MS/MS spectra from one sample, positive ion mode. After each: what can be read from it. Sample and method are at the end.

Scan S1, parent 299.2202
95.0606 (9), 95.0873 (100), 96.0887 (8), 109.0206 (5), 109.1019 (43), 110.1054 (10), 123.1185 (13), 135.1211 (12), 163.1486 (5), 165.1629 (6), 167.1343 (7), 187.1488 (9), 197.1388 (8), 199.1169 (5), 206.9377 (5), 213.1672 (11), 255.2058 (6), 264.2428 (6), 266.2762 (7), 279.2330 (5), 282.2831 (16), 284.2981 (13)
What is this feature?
Small ions: 163.1486 C12H19+, 109.1019 C8H13+, 95.0606 C5H7N2+. No formula scored well. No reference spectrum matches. RT = 5.6 min

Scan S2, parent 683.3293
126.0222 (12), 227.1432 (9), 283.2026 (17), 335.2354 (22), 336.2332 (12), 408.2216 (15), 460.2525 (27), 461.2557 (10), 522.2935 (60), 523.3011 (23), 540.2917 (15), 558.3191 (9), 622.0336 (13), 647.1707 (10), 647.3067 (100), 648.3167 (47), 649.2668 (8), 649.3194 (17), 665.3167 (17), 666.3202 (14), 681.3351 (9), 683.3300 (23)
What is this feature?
Losses from the precursor: H2O to 665.3167, 2 H2O to 647.3067. Ranked ion formulas (unconfirmed): C40H47N2O8+ (85% of fragment height). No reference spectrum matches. RT = 3.3 min

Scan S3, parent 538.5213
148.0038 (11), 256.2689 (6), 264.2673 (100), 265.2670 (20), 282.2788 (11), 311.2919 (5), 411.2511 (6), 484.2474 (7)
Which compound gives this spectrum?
Ranked ion formulas (unconfirmed): C34H68NO3+ (42% of fragment height). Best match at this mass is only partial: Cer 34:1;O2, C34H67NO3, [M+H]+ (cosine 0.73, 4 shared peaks). RT = 8.5 min

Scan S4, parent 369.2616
95.0511 (21), 95.0874 (12), 105.0703 (27, C8H9+), 107.0866 (22, C8H11+), 119.0858 (18, C9H11+), 133.0989 (16), 135.1148 (19), 147.1166 (20, C11H15+), 149.1304 (12), 151.1102 (100, C10H15O+), 152.1159 (14), 161.1322 (32, C12H17+), 163.1138 (21), 165.1286 (15, C11H17O+), 171.1168 (15, C13H15+), 177.1245 (11), 179.1419 (35, C12H19O+), 185.1325 (13, C14H17+), 259.1981 (13), 277.2147 (65, C18H29O2+ (loss of C3H8O3)), 278.2146 (12), 350.3468 (12)
What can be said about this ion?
Ion formula probably C21H37O5+. This spectrum alone may not be enough to confirm it. RT = 5.9 min

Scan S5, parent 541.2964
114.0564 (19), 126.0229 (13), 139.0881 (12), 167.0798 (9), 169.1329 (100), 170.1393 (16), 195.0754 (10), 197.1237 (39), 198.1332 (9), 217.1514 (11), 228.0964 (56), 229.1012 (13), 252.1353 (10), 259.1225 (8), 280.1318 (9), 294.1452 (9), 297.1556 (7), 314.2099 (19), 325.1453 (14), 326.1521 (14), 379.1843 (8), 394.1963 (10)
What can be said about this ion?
Small ions: 139.0881 C7H11N2O+, 114.0564 C5H8NO2+. No formula scored well. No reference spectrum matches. RT = 2.9 min

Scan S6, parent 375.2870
107.0871 (29, C8H11+), 109.1015 (52, C8H13+), 119.0846 (18, C9H11+), 121.1027 (13, C9H13+), 125.0976 (28, C8H13O+), 133.1016 (15, C10H13+), 135.1177 (25, C10H15+), 147.1146 (18), 149.1308 (16, C11H17+), 151.1083 (14), 155.1058 (42, C9H15O2+), 156.1094 (12), 159.1165 (32, C12H15+), 161.1334 (17, C12H17+), 163.1133 (12, C11H15O+), 173.1181 (100, C9H17O3+), 177.1268 (14, C12H17O+), 209.1525 (18, C13H21O2+), 241.1864 (15), 259.2060 (14, C18H27O+), 277.2157 (35, C18H29O2+ (loss of C6H10O)), 355.2676 (14)
Identity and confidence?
Ion formula probably C24H39O3+. RT = 5.6 min

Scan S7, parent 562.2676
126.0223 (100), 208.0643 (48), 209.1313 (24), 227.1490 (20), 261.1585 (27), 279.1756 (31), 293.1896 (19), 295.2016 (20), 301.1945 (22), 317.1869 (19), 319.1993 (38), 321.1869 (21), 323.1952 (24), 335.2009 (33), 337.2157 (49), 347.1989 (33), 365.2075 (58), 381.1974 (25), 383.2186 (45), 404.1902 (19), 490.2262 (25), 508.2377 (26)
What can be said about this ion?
Losses from the precursor: 3 H2O to 508.2377. No formula scored well. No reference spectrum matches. RT = 3.5 min

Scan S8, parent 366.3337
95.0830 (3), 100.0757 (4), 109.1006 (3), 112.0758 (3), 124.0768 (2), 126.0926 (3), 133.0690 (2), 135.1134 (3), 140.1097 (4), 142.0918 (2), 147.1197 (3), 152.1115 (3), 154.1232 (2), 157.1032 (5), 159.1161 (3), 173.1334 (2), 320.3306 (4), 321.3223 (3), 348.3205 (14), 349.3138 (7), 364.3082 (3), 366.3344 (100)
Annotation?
Losses from the precursor: CH2O2 to 320.3306. Small ions: 126.0926 C7H12NO+. No formula scored well. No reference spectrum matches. RT = 8.0 min

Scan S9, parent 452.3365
145.1001 (12, C11H13+), 147.1168 (11, C11H15+), 159.1175 (25, C12H15+), 161.1317 (11, C12H17+), 185.1324 (11, C14H17+), 187.1483 (11, C14H19+), 199.1481 (13, C15H19+), 211.1465 (12, C16H19+), 213.1623 (20, C16H21+), 227.1788 (13, C17H23+), 295.2404 (14), 321.2528 (14), 337.2529 (13, C24H33O+), 339.2693 (16, C24H35O+), 363.2661 (12, C26H35O+ (loss of H11NO4)), 365.2816 (16), 381.2784 (20, C26H37O2+ (loss of H9NO3)), 383.2917 (100), 384.2970 (21), 399.2871 (53, C26H39O3+ (loss of 2 H2O + NH3)), 400.2912 (15), 401.3019 (39)
What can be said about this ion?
Ion formula probably C26H46NO5+. RT = 5.1 min

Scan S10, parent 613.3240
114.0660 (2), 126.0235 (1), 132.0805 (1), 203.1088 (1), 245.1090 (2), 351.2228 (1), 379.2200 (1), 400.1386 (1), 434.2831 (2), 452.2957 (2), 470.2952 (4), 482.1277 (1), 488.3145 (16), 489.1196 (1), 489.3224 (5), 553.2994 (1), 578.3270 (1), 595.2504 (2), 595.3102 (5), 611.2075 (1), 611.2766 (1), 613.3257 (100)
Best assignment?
Losses from the precursor: H2O to 595.3102. Ranked ion formulas (unconfirmed): C41H42FN2O2+ (84% of fragment height); C38H43F2N2O3+ (84% of fragment height). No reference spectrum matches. RT = 2.9 min

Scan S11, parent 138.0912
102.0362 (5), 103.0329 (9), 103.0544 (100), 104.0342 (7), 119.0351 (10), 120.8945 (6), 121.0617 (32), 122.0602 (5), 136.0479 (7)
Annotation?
Losses from the precursor: H2O + NH3 to 103.0544. No formula scored well. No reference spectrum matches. RT = 1.0 min

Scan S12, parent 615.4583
133.1002 (7), 137.1192 (6), 147.0821 (7), 151.0754 (7, C9H11O2+), 187.1461 (7), 195.1028 (9, C11H15O3+), 235.1267 (6), 265.1787 (8), 271.2148 (8), 277.2116 (12, C16H30NaO2+), 317.1561 (8), 317.2049 (10, C18H30NaO3+), 333.2043 (12), 334.1999 (9), 335.1561 (8), 335.2185 (100), 336.2226 (15), 359.2013 (7), 363.2118 (11, C19H32NaO5+), 599.4717 (7), 613.4523 (9), 615.4576 (90, C36H64NaO6+ precursor)
Identity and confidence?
Ion formula probably C36H64NaO6+. RT = 8.3 min

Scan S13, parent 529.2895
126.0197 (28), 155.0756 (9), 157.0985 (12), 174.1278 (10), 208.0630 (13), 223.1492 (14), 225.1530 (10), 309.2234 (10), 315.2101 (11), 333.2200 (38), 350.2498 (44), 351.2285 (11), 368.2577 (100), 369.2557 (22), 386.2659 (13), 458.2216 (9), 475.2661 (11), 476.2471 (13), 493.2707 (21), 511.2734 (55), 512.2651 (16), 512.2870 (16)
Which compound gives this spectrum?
Losses from the precursor: NH3 to 512.2651, 2 H2O to 493.2707. No formula scored well. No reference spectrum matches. RT = 2.5 min

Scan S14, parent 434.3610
136.0614 (33), 137.0455 (100), 138.0469 (8), 145.1015 (4, C11H13+), 381.3149 (12, C27H41O+ (loss of 2 H2O + NH3)), 432.2930 (6)
What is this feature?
Ion formula probably C27H48NO3+. RT = 5.1 min

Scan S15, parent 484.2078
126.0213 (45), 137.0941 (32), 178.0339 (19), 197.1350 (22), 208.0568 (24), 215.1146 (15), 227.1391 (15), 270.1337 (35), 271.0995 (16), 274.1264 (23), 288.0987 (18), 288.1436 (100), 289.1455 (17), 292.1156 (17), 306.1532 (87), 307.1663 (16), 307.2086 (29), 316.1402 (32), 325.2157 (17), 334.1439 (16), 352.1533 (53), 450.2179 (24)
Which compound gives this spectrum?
Losses from the precursor: H2S to 450.2179. No formula scored well. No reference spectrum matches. RT = 3.2 min

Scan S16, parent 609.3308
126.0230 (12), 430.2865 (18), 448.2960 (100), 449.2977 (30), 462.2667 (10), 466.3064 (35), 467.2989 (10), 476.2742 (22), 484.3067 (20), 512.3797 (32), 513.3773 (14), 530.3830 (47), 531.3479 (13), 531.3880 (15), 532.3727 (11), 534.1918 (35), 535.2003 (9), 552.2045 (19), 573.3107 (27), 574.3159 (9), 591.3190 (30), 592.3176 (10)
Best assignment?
Losses from the precursor: H2O to 591.3190, 2 H2O to 573.3107. No formula scored well. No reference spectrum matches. RT = 4.2 min

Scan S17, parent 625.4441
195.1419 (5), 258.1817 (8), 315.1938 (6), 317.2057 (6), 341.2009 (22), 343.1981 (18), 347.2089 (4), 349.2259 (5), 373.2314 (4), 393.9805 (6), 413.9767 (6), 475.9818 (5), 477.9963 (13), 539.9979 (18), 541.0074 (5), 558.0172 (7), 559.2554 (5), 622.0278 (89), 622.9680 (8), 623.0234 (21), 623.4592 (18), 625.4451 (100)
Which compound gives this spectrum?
Ion formula probably C39H61O6+. This spectrum alone may not be enough to confirm it. Some main peaks are unassigned, so the spectrum may be mixed. RT = 8.9 min

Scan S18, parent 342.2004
99.0457 (5), 114.0658 (6, C4H8N3O+), 121.1070 (5), 132.0768 (88, C4H10N3O2+), 133.1031 (5), 149.0988 (6), 153.0716 (6), 168.0775 (6, C7H10N3O2+), 169.0787 (5), 175.1130 (8, C12H15O+), 190.1625 (7), 193.1220 (12, C12H17O2+), 197.1238 (5), 210.1507 (6, C12H20NO2+), 211.1322 (18, C12H19O3+), 218.1499 (7, C9H20N3O3+), 233.0391 (5), 278.1877 (5, C15H24N3O2+ (loss of CH2O2 + H2O)), 324.1957 (14), 327.0795 (26), 340.2074 (6), 342.1999 (100, C16H28N3O5+ precursor)
What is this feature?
Ion formula probably C16H28N3O5+. A better scan would help confirm this. RT = 2.9 min

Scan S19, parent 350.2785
95.0880 (3), 119.0871 (3, C9H11+), 129.0693 (2, C10H9+), 133.0685 (2), 137.0941 (3), 143.0805 (3, C6H11N2O2+), 147.0807 (3, C10H11O+), 150.1031 (2, C8H12N3+), 151.1132 (2, C10H15O+), 159.0798 (3, C11H11O+), 169.0991 (3, C13H13+), 187.1472 (2, C14H19+), 234.1955 (3, C14H24N3+), 296.2542 (3), 304.2772 (8, C19H34N3+ (loss of CH2O2)), 305.2713 (2), 330.2542 (3), 332.2663 (43, C20H34N3O+ (loss of H2O)), 333.2226 (2), 333.2731 (11), 348.2599 (4), 350.2772 (100, C20H36N3O2+ precursor)
What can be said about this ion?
Ion C20H36N3O2+, likely [M+H]+ of C20H35N3O2; structure open. A better scan would help confirm this. RT = 5.2 min

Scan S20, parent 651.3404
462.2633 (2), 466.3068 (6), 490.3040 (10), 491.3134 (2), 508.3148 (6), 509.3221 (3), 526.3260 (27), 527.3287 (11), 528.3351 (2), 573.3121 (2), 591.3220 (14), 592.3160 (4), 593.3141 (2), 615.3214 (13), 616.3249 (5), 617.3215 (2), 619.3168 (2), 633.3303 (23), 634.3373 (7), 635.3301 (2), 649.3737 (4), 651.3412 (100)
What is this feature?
Losses from the precursor: H2O to 633.3303, 2 H2O to 615.3214, C2H4O2 to 591.3220. Ranked ion formulas (unconfirmed): C40H47N2O6+ (94% of fragment height). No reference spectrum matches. RT = 4.2 min

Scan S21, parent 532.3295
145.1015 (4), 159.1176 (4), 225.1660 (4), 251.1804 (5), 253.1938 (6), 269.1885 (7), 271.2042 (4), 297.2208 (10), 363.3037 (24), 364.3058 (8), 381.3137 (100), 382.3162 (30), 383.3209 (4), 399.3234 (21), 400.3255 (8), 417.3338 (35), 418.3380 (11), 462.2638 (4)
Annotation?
Ion formula probably C27H50NO7S+. RT = 5.1 min

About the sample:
Source given for the study: animalia
Acquired on: maXis
Preparation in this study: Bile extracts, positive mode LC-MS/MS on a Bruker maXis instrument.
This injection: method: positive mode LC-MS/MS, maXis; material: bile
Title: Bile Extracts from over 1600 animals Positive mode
